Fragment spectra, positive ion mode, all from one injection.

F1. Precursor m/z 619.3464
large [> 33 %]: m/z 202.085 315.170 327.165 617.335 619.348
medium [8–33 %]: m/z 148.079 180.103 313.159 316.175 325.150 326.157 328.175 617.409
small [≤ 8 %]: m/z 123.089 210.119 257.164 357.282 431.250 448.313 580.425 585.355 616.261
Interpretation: Tentatively Stercobilinogen, CCC1C(=O)NC(Cc2[nH]c(Cc3[nH]c(CC4NC(=O)C(C)C4CC)c(C)c3CCC(=O)O)c(CCC(=O)O)c2C)C1C (C33H48N4O6, [M+Na]+). Retention time: 357 s.
Peak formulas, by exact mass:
- 180.103 = C10H14NO2+
- 619.348 = precursor
Structure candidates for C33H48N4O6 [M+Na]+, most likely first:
- Stercobilinogen, CCC1C(=O)NC(Cc2[nH]c(Cc3[nH]c(CC4NC(=O)C(C)C4CC)c(C)c3CCC(=O)O)c(CCC(=O)O)c2C)C1C 0.64
- other 0.36

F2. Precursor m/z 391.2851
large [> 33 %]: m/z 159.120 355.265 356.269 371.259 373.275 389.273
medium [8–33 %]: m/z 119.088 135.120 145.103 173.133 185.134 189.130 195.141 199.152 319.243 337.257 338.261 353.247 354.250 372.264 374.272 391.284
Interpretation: The ion is C24H39O4+. Retention time: 330 s.

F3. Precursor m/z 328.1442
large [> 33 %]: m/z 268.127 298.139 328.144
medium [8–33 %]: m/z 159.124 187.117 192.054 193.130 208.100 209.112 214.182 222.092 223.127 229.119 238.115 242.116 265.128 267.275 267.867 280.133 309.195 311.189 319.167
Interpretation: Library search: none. No confident formula. Small ions: 159.124 C6H15N4O+. Retention time: 333 s.

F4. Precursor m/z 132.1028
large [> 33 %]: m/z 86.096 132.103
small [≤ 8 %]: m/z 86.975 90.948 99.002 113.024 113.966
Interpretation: Tentatively Leucine, CC(C)CC(N)C(=O)O or a related isomer (C6H13NO2, [M+H]+). Retention time: 360 s.
Peak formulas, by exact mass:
- 86.096 = C5H12N+
- 132.103 = precursor
Structure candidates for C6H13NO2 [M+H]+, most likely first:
- Leucine, CC(C)CC(N)C(=O)O 0.63
- Isoleucine, CCC(C)C(N)C(=O)O 0.06
- other 0.31

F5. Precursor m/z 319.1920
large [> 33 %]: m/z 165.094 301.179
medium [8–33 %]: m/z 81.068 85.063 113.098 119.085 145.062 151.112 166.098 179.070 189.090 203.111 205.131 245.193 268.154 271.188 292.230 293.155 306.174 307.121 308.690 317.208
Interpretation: Ion formula probably C19H27O4+. Some main peaks are unassigned, so the spectrum may be mixed. Retention time: 335 s.

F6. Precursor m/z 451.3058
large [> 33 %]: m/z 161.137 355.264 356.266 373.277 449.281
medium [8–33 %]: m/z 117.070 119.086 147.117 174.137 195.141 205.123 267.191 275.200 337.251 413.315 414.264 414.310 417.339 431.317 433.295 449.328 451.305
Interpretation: The ion is C26H43O6+. Retention time: 349 s.

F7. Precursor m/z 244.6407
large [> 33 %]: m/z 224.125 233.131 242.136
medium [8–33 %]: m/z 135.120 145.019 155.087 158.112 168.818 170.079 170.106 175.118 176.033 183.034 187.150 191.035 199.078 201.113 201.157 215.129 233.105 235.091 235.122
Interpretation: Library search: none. No confident formula. Retention time: 339 s.

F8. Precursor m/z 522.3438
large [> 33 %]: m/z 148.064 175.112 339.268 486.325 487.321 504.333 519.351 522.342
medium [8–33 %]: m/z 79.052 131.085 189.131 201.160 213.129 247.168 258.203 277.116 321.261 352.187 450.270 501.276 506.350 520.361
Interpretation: Ion formula probably C29H48NO7+. Retention time: 347 s.

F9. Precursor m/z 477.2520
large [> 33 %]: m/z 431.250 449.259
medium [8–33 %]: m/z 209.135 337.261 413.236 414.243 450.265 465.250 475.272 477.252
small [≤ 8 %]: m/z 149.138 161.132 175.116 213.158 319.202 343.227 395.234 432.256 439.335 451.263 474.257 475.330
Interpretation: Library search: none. Tentative formulas, best first: C25H38N2O5P+, score 0.16. Mass differences fit CO to 449.259, CH2O2 to 431.250, CH2O2 + H2O to 413.236. Retention time: 356 s.

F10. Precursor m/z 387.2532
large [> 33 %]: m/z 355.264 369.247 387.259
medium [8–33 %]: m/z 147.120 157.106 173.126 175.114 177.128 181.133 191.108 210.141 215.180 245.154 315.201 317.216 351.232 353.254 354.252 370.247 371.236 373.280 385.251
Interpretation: Ion formula probably C24H35O4+. Retention time: 350 s.

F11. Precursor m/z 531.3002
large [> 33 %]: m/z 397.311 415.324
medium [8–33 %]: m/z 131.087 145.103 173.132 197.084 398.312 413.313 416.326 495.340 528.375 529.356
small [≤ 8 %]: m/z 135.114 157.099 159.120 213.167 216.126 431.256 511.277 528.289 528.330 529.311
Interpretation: The ion is C27H47O8S+. Retention time: 347 s.

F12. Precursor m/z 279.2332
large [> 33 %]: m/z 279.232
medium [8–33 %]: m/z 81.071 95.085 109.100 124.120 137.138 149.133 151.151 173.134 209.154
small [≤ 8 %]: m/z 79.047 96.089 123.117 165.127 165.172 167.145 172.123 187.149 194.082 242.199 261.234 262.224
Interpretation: The ion is C18H31O2+. Retention time: 331 s.

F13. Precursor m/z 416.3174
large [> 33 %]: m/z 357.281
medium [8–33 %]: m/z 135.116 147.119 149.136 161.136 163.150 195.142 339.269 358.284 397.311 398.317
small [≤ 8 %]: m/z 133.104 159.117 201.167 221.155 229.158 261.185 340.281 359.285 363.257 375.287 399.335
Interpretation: The ion is C26H42NO3+. Likely class: Steroids and steroid derivatives. A better scan would help confirm this. Retention time: 350 s.
Peak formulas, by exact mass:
- 135.116 = C10H15+
- 159.117 = C12H15+
- 163.150 = C12H19+
- 201.167 = C15H21+
- 221.155 = C14H21O2+
- 229.158 = C16H21O+
- 261.185 = C17H25O2+
- 339.269 = C24H35O+
- 357.281 = C24H37O2+

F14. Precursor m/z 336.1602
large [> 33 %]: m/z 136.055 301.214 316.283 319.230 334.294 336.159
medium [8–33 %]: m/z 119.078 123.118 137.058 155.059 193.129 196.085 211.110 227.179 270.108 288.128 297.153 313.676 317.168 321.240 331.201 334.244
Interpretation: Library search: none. No confident formula. Small ions: 123.118 C9H15+. Retention time: 367 s.

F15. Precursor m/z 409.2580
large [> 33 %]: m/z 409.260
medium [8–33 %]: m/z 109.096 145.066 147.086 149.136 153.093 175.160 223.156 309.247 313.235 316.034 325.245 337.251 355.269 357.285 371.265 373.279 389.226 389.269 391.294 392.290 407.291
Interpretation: Ion formula probably C23H37O6+. This ion alone may not settle the call. Some main peaks are unassigned, so the spectrum may be mixed. Retention time: 364 s.

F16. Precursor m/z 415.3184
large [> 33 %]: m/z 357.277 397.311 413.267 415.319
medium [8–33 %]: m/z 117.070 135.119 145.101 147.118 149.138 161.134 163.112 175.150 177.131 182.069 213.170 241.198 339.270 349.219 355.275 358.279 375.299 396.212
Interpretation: The ion is C27H43O3+. A better scan would help confirm this. Retention time: 357 s.

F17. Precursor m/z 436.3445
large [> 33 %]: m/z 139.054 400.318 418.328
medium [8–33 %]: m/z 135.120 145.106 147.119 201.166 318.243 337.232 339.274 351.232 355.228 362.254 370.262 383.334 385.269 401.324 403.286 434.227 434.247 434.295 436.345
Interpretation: Ion formula probably C26H46NO4+. Retention time: 349 s.

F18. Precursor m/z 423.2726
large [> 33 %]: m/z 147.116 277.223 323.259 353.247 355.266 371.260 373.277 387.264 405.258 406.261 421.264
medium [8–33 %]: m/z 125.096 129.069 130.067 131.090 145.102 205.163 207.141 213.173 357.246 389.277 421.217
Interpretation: Ion formula probably C24H39O6+. A better scan would help confirm this. Retention time: 335 s.

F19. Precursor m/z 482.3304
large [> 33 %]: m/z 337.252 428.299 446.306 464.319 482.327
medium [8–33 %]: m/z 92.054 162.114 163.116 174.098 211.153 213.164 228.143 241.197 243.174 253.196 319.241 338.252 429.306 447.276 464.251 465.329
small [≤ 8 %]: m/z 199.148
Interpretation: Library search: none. No confident formula. Mass differences fit H2O to 464.319, 3 H2O to 428.299. Retention time: 357 s.

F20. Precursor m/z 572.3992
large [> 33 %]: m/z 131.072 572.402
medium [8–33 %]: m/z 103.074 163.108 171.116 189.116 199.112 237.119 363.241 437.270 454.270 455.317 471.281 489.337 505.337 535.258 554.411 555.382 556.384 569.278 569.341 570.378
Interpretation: The ion is C27H58NO11+. A better scan would help confirm this. Retention time: 345 s.

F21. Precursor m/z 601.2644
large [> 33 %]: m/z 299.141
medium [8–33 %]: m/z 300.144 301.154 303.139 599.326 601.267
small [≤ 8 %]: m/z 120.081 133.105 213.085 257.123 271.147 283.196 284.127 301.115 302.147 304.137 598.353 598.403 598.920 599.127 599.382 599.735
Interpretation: C33H37N4O7+; most likely C33H36N4O7 as [M+H]+. No structure assigned. Retention time: 331 s.
Peak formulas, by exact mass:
- 271.147 = C16H19N2O2+
- 284.127 = C12H18N3O5+
- 299.141 = C17H19N2O3+
- 303.139 = C21H19O2+
- 304.137 = C20H18NO2+
- 601.267 = precursor

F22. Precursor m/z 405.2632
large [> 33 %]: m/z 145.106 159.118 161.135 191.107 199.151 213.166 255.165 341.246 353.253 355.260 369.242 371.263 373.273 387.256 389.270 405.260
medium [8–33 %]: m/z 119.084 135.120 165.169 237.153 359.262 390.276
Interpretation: Ion formula probably C24H37O5+. Retention time: 334 s.

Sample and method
Sample origin: Mus musculus
MS platform: maXis
Study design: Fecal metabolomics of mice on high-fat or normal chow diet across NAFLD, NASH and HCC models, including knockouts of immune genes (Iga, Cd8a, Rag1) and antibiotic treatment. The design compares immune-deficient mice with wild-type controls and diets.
Sample metadata: antibiotics: none; time: 11 months; method: reverse phase C18, ESI positive, maXis Impact HD; material: feces; strain: C57Bl/6; treatment: high-fat diet; health: NASH, HCC, CD8KO; genotype: Cd8a knockout; extract: ethanol-water (9:1)
Dataset: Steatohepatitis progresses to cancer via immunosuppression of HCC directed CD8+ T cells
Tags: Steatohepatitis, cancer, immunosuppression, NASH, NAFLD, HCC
